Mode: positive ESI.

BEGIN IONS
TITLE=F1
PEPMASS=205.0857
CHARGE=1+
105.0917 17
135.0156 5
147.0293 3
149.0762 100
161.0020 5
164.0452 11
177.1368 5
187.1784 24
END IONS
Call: Ion formula probably C12H13O3+. A better scan would help confirm this. Some main peaks are unassigned, so the spectrum may be mixed. RT = 11.1 min

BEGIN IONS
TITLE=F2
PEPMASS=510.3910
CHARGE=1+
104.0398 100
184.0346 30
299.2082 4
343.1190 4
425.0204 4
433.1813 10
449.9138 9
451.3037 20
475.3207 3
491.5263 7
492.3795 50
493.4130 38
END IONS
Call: Ion formula probably C26H57NO6P+. RT = 10.0 min

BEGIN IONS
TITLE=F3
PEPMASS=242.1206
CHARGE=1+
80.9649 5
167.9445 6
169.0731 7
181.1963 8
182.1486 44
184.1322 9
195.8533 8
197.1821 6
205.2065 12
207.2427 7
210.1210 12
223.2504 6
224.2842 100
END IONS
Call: Ion formula probably C12H20NO2S+. A better scan would help confirm this. Some main peaks are unassigned, so the spectrum may be mixed. RT = 10.7 min

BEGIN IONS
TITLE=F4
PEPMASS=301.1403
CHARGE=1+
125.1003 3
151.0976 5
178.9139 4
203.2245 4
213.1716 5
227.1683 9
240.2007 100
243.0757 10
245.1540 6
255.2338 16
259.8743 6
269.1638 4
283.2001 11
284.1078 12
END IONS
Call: Ion formula probably C16H22NaO4+. A better scan would help confirm this. Some main peaks are unassigned, so the spectrum may be mixed. RT = 11.1 min

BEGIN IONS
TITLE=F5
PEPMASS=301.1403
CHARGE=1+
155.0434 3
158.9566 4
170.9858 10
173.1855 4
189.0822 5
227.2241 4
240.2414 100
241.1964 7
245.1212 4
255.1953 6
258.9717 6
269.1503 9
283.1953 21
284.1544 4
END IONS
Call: Ion formula probably C16H22NaO4+. A better scan would help confirm this. Some main peaks are unassigned, so the spectrum may be mixed. RT = 11.5 min

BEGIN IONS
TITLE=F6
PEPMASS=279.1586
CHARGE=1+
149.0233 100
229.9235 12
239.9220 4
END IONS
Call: C16H23O4+; most likely C16H22O4 as [M+H]+. No structure assigned. Class: Benzene and substituted derivatives. RT = 10.1 min.
Assigned peaks: 149.0233 = C8H5O3+
Structure candidates for C16H22O4 [M+H]+, most likely first: Dibutyl phthalate, CCCCOC(=O)c1ccccc1C(=O)OCCCC 0.30 | Diisobutyl phthalate, CC(C)COC(=O)c1ccccc1C(=O)OCC(C)C 0.08 | MEHP, CCCCC(CC)COC(=O)c1ccccc1C(=O)O 0.05 | Octyl hydrogen phthalate, CCCCCCCCOC(=O)c1ccccc1C(=O)O 0.05 | none of these 0.52

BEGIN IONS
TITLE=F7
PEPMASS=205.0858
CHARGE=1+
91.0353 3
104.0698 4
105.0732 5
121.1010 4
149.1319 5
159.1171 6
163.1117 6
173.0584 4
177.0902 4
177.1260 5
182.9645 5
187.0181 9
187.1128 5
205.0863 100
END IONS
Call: Ion formula probably C12H13O3+. A better scan would help confirm this. RT = 10.7 min

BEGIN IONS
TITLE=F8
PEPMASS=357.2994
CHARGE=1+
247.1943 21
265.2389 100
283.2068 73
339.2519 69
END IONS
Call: The ion is C21H41O4+. A better scan would help confirm this. Some main peaks are unassigned, so the spectrum may be mixed. RT = 9.9 min

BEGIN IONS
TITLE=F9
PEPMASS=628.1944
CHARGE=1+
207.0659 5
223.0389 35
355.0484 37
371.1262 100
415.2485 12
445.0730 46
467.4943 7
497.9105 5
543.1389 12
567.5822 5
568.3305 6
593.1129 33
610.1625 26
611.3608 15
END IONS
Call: Reads as siloxane background ion. A better scan would help confirm this. RT = 10.1 min

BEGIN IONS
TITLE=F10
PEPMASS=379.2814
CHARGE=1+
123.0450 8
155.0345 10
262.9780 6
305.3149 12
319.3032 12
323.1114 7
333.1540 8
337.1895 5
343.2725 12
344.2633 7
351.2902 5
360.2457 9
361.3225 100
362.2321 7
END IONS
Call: The ion is C21H40NaO4+. Another ion of the same compound would help confirm this. Some main peaks are unassigned, so the spectrum may be mixed. RT = 9.9 min

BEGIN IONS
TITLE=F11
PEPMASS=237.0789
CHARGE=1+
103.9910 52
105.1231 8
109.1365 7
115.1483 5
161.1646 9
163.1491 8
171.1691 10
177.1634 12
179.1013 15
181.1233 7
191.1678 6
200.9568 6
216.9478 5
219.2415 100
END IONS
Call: Unassigned. RT = 10.1 min

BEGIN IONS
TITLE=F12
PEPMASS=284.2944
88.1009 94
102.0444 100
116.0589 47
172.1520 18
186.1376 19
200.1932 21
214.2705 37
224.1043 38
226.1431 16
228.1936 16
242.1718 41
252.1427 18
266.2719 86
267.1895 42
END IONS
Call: Ion formula probably C18H38NO+. Some main peaks are unassigned, so the spectrum may be mixed. RT = 11.3 min

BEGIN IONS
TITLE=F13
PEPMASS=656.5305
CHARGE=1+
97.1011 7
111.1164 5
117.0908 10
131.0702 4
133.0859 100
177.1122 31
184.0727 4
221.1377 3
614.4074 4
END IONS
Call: [M+NH4]+ of C34H70O10; a weak lead is CCCCCCCCCCCCCCCCOCCOCCOCCOCCOCCOCCOCCOCCOCCO or something close to it. Class: Organooxygen compounds. RT = 10.2 min.
Assigned peaks: 97.1011 = C7H13+ | 111.1164 = C8H15+ | 117.0908 = C6H13O2+
Structure candidates for C34H70O10 [M+NH4]+, most likely first: CCCCCCCCCCCCCCCCOCCOCCOCCOCCOCCOCCOCCOCCOCCO 0.62 | none of these 0.38

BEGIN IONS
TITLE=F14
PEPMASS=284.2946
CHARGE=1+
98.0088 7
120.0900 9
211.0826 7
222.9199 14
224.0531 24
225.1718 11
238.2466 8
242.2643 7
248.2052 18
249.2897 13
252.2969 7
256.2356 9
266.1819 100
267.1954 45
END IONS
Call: Ion formula probably C18H38NO+. Some main peaks are unassigned, so the spectrum may be mixed. RT = 10.3 min

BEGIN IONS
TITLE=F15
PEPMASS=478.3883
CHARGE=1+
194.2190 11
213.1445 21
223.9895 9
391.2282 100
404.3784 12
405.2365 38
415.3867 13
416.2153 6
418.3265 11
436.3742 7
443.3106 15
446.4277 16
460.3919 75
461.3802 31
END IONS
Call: Ion formula probably C29H52NO4+. Some main peaks are unassigned, so the spectrum may be mixed. RT = 11.6 min

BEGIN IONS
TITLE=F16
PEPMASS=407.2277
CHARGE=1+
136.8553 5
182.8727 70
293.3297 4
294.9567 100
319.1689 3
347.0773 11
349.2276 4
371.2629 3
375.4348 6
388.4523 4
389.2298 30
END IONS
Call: Ion formula probably C20H39O4S2+. A better scan would help confirm this. Some main peaks are unassigned, so the spectrum may be mixed. RT = 11.4 min

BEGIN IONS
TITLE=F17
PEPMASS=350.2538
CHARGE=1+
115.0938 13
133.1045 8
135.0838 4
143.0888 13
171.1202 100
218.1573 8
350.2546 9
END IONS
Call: Candidate ion formulas, none certain: C18H40NOS2+ 0.16. RT = 10.8 min

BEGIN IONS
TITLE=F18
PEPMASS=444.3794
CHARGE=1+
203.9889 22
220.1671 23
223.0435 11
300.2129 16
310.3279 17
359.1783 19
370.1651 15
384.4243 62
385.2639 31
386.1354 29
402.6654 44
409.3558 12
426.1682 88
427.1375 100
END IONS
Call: Reads as siloxane background ion. A better scan would help confirm this. RT = 10.4 min

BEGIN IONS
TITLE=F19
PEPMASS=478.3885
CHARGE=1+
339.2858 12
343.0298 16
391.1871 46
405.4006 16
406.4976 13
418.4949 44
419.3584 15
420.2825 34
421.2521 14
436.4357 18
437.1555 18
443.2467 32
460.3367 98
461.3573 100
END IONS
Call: Ion formula probably C29H52NO4+. Some main peaks are unassigned, so the spectrum may be mixed. RT = 11.3 min

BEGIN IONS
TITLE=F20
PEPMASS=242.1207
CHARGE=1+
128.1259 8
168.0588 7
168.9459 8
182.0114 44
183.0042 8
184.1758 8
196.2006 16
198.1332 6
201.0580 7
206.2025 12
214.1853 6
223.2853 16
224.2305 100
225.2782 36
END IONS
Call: Ion formula probably C12H20NO2S+. A better scan would help confirm this. Some main peaks are unassigned, so the spectrum may be mixed. RT = 10.4 min

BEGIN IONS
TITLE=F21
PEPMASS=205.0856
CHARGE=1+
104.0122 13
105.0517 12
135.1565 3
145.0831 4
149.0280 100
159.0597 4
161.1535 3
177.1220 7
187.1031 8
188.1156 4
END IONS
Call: The ion is C12H13O3+. A better scan would help confirm this. Some main peaks are unassigned, so the spectrum may be mixed. RT = 10.3 min

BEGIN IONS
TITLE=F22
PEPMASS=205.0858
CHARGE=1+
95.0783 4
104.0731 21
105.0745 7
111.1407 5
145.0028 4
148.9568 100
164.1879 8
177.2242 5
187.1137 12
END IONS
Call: Ion formula probably C12H13O3+. A better scan would help confirm this. Some main peaks are unassigned, so the spectrum may be mixed. RT = 9.9 min

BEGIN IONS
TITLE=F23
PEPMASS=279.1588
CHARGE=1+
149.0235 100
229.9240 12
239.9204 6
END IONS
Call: C16H23O4+; most likely C16H22O4 as [M+H]+. No structure assigned. Class: Benzene and substituted derivatives. RT = 10.9 min.
Assigned peaks: 149.0235 = C8H5O3+
Structure candidates for C16H22O4 [M+H]+, most likely first: Dibutyl phthalate, CCCCOC(=O)c1ccccc1C(=O)OCCCC 0.30 | Diisobutyl phthalate, CC(C)COC(=O)c1ccccc1C(=O)OCC(C)C 0.08 | MEHP, CCCCC(CC)COC(=O)c1ccccc1C(=O)O 0.05 | Octyl hydrogen phthalate, CCCCCCCCOC(=O)c1ccccc1C(=O)O 0.05 | none of these 0.52

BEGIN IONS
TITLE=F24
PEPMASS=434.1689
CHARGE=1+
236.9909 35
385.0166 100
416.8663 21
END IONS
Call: Ion formula probably C22H26F2N3O2S+. A better scan would help confirm this. Some main peaks are unassigned, so the spectrum may be mixed. RT = 10.0 min

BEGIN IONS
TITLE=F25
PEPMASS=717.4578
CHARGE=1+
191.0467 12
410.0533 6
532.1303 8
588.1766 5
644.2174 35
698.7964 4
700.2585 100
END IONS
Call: Ion formula probably C42H61N4O6+. A better scan would help confirm this. Some main peaks are unassigned, so the spectrum may be mixed. RT = 10.5 min

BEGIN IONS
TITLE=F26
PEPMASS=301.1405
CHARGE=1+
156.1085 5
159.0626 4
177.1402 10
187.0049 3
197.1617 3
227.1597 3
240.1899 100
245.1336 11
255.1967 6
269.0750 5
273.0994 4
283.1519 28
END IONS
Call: Ion formula probably C16H22NaO4+. A better scan would help confirm this. Some main peaks are unassigned, so the spectrum may be mixed. RT = 10.7 min

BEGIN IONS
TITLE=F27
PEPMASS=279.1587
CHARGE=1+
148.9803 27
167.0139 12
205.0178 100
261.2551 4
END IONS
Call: The ion is C16H23O4+. A better scan would help confirm this. Some main peaks are unassigned, so the spectrum may be mixed. RT = 11.5 min

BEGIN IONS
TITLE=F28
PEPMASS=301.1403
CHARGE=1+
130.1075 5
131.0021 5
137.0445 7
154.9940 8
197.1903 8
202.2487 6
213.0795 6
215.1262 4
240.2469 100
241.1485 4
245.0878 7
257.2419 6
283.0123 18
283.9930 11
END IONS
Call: Ion formula probably C16H22NaO4+. A better scan would help confirm this. Some main peaks are unassigned, so the spectrum may be mixed. RT = 10.3 min

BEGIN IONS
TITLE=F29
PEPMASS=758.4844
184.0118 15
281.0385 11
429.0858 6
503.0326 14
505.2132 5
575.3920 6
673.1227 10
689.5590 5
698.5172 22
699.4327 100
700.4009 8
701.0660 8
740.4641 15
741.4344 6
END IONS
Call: Ion formula probably C44H64N5O6+. Another ion of the same compound would help confirm this. RT = 10.6 min.
Assigned peaks: 184.0118 = C6H4N2O5+• | 699.4327 = C41H57N5O5+•

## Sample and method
Instrument: LTQ Velos ETD
Run type: pooled QC
Method: LC-MS/MS lipidomics positive mode
Data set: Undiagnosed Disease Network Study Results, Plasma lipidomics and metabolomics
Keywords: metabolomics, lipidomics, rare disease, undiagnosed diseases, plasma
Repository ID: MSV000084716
